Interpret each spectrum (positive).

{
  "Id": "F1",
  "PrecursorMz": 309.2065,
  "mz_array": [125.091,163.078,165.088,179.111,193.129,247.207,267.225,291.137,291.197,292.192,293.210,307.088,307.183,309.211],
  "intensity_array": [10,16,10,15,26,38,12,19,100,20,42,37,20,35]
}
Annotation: Ion formula probably C18H29O4+. A better scan would help confirm this. RT = 348 s

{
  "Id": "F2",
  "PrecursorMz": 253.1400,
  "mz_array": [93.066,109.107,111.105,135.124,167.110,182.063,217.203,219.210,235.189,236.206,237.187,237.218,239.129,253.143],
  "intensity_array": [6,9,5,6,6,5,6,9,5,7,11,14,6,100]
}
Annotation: Ion formula C12H22NaO4+; adduct and structure open. This ion alone may not settle the call. RT = 349 s

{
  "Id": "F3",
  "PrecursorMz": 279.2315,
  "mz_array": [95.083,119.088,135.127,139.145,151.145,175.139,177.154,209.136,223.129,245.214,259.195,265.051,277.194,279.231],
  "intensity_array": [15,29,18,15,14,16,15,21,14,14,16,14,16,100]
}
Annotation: Ion formula probably C18H31O2+. Much of the strong signal is not assigned to this ion. RT = 349 s

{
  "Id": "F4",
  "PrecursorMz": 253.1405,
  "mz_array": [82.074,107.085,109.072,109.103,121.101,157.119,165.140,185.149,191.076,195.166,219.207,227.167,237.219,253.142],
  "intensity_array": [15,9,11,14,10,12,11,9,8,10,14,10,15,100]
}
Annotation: Ion formula C12H22NaO4+; adduct and structure open. This ion alone may not settle the call. RT = 351 s

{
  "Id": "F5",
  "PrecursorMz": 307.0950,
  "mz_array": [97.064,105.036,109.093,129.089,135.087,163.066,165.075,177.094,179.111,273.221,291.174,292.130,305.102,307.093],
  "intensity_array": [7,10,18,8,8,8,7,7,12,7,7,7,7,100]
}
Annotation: Ion formula probably C17H16NaO4+. A better scan would help confirm this. RT = 351 s

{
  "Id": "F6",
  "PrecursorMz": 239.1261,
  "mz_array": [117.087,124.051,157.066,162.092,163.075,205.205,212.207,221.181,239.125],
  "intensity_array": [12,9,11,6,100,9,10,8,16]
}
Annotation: Likely formula C13H18O4 ([M+H]+, ion C13H19O4+). A better scan would help confirm this. RT = 352 s.
Peak assignments: 239.125 precursor; 163.075 C10H11O2+; 157.066 C11H9O+
Structure candidates for C13H18O4 [M+H]+, most likely first: 1-(2-hydroxypropoxy)propan-2-yl benzoate, CC(O)COCC(C)OC(=O)c1ccccc1 30%; 3-(3-hydroxypropoxy)propyl benzoate, O=C(OCCCOCCCO)c1ccccc1 11%; 2-(2-hydroxypropoxy)propyl benzoate, CC(O)COC(C)COC(=O)c1ccccc1 5%; 1-(1-hydroxypropan-2-yloxy)propan-2-yl benzoate, CC(CO)OCC(C)OC(=O)c1ccccc1 5%; 2-(1-hydroxypropan-2-yloxy)propyl benzoate, CC(CO)OC(C)COC(=O)c1ccccc1 3%; something else 46%

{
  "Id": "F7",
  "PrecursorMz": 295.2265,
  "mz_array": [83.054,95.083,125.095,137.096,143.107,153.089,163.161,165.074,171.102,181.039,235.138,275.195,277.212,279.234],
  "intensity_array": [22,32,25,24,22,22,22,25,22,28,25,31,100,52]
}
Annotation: Ion formula probably C18H31O3+. Much of the strong signal is not assigned to this ion. RT = 352 s

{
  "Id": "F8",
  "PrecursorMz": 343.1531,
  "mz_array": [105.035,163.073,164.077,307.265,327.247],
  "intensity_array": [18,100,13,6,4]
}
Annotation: Ion formula C20H23O5+; adduct and structure open. A better scan would help confirm this. Much of the strong signal is not assigned to this ion. RT = 353 s

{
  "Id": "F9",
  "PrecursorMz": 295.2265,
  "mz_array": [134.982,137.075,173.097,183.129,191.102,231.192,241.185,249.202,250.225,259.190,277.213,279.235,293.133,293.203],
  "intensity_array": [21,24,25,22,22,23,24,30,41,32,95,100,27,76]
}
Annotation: No confident match or formula. RT = 353 s

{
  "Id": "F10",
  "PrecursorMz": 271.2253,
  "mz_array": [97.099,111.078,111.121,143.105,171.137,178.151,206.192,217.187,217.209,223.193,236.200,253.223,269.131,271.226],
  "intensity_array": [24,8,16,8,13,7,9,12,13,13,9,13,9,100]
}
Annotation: Ion formula probably C16H31O3+. A better scan would help confirm this. RT = 354 s

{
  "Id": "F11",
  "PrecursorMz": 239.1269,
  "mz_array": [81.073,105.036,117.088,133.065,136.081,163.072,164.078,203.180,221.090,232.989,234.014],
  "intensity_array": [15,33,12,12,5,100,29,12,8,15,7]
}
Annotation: Ion formula C13H19O4+; adduct and structure open. A better scan would help confirm this. Much of the strong signal is not assigned to this ion. RT = 354 s

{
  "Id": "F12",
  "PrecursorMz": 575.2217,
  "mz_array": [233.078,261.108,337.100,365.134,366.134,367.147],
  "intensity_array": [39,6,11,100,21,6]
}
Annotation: Likely formula C31H36O9 ([M+Na]+, ion C31H36NaO9+). A better scan would help confirm this. RT = 357 s.
Peak assignments: 367.147 C20H24NaO5+; 365.134 C20H22NaO5+; 261.108 C13H18NaO4+; 233.078 C11H14NaO4+

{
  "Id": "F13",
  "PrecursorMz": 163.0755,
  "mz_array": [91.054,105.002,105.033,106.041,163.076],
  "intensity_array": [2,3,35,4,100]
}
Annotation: Likely formula C10H10O2 ([M+H]+, ion C10H11O2+). RT = 359 s.
Peak assignments: 163.076 precursor; 105.033 C7H5O+; 91.054 C7H7+
Structure candidates for C10H10O2 [M+H]+, most likely first: Benzoylacetone, CC(=O)CC(=O)c1ccccc1 30%; Allyl benzoate, C=CCOC(=O)c1ccccc1 19%; 1-(7-methoxycyclohepta-1,3,4,6-tetraen-1-yl)ethanone, COC1=CC=C=CC=C1C(C)=O 12%; something else 39%

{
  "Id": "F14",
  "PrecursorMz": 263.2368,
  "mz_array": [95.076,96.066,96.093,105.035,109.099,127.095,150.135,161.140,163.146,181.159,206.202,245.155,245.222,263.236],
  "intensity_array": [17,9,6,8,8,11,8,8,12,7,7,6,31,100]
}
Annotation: Ion formula C18H31O+; adduct and structure open. A better scan would help confirm this. RT = 364 s

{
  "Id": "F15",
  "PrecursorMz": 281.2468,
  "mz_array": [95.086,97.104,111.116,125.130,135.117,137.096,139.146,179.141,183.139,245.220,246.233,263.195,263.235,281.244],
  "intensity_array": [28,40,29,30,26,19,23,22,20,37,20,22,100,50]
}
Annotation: Ion formula C18H33O2+; adduct and structure open. RT = 367 s

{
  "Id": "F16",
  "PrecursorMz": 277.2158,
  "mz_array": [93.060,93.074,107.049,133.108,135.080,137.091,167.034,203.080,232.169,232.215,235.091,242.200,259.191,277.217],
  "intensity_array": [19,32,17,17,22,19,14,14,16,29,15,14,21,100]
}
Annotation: Ion formula probably C18H29O2+. A better scan would help confirm this. RT = 369 s

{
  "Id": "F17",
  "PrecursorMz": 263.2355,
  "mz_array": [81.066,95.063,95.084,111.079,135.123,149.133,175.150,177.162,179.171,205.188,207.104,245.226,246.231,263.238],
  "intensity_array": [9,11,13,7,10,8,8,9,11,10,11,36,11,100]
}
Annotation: Ion formula probably C18H31O+. RT = 370 s

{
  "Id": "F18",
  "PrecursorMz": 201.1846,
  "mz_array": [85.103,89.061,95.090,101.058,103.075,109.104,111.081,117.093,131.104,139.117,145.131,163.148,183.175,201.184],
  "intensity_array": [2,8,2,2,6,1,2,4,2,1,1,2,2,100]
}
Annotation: Likely formula C12H24O2 ([M+H]+, ion C12H25O2+). RT = 376 s

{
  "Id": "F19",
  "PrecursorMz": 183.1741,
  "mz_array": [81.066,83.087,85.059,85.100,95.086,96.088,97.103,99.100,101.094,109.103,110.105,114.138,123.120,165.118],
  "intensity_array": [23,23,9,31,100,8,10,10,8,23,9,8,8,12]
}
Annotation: Likely formula C12H24O2 ([M+H-H2O]+, ion C12H23O+). A better scan would help confirm this. RT = 376 s.
Peak assignments: 101.094 C6H13O+; 95.086 C7H11+; 85.100 C6H13+; 83.087 C6H11+
Structure candidates for C12H24O2 [M+H-H2O]+, most likely first: Dodecanoic acid, CCCCCCCCCCCC(=O)O 23%; something else 77%

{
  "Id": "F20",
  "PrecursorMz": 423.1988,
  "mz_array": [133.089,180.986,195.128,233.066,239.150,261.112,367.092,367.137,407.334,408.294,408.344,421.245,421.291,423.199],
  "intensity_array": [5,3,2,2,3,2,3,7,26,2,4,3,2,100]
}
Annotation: Ion formula C20H32NaO8+; adduct and structure open. This ion alone may not settle the call. RT = 378 s

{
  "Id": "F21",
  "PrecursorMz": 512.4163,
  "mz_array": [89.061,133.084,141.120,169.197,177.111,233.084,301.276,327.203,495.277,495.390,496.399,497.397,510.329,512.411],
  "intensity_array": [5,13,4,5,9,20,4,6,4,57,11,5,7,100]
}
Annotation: Ion formula probably C26H58NO8+. This ion alone may not settle the call. RT = 379 s.
Peak assignments: 512.411 precursor; 495.390 C26H55O8+; 327.203 C14H31O8+; 177.111 C8H17O4+; 133.084 C6H13O3+; 89.061 C4H9O2+

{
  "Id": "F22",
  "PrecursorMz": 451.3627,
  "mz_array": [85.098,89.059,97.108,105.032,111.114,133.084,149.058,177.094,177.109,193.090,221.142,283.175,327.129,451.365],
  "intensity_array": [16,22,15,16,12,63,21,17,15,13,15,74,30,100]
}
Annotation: Ion formula C24H51O7+; adduct and structure open. RT = 379 s

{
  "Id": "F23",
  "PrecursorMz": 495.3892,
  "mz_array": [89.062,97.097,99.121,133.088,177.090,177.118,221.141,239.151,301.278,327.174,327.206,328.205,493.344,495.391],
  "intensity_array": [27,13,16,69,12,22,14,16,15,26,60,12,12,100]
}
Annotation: Ion formula probably C26H55O8+. A better scan would help confirm this. RT = 379 s

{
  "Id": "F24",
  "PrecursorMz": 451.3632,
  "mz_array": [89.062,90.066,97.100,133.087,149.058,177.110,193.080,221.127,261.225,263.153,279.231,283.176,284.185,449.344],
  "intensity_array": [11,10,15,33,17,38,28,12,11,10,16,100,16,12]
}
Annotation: Likely formula C24H50O7 ([M+H]+, ion C24H51O7+). RT = 381 s.
Peak assignments: 283.176 C12H27O7+; 149.058 C9H9O2+; 97.100 C7H13+
Structure candidates for C24H50O7 [M+H]+, most likely first: Hexaethylene glycol monododecyl ether, CCCCCCCCCCCCOCCOCCOCCOCCOCCOCCO 33%; CCCCCCCCOCCOCCOCCOCCOCCOCCCCCCO 7%; CCCCCCOCCOCCOCCOCCOCCOCCOCCCCCC 6%; CCCCCCCCCCCCC(O)COCCOCCOCCOCCOCCO 4%; CCCCCCCCOCCOCCOCCOCCOCCOCCOCCCC 4%; something else 46%

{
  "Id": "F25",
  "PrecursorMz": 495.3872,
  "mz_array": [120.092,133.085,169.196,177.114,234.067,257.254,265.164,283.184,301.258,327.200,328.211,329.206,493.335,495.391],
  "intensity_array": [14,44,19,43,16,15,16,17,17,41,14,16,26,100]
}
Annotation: Ion formula probably C26H55O8+. RT = 383 s

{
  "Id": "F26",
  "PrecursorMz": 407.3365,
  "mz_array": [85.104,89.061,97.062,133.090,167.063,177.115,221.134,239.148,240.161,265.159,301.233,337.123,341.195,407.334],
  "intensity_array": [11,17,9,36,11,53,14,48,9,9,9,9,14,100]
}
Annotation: Ion formula probably C22H47O6+. RT = 384 s

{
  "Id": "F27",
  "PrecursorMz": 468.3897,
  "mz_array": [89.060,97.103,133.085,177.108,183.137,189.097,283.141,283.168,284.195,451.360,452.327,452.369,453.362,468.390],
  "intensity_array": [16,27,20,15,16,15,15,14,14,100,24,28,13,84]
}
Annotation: Ion formula probably C24H54NO7+. This ion alone may not settle the call. RT = 384 s.
Peak assignments: 468.390 precursor; 451.360 C24H51O7+; 183.137 C11H19O2+; 97.103 C7H13+

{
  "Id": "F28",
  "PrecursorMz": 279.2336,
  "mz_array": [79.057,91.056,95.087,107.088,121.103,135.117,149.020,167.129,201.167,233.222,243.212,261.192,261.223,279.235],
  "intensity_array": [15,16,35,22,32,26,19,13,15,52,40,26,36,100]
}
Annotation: Ion formula probably C18H31O2+. RT = 388 s

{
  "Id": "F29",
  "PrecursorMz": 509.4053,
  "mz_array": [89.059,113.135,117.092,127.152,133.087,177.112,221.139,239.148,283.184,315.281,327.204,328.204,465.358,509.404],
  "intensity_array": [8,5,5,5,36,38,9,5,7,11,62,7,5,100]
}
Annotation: Likely formula C27H56O8 ([M+H]+, ion C27H57O8+). RT = 392 s.
Peak assignments: 509.404 precursor; 327.204 C14H31O8+; 239.148 C10H23O6+; 117.092 C6H13O2+
Structure candidates for C27H56O8 [M+H]+, most likely first: CCCCCCCCCCCCCOCCOCCOCCOCCOCCOCCOCCO 27%; CC(C)CCCCCCCCCCOCCOCCOCCOCCOCCOCCOCCO 11%; something else 62%

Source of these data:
Source given for the study: environmental samples
Mass spectrometer: maXis
This injection: material: soil swab near human cadaver; setting: semi-arid steppe facility; treatment: cadaver decomposition; method: reverse phase C18, positive ESI, maXis II
Title: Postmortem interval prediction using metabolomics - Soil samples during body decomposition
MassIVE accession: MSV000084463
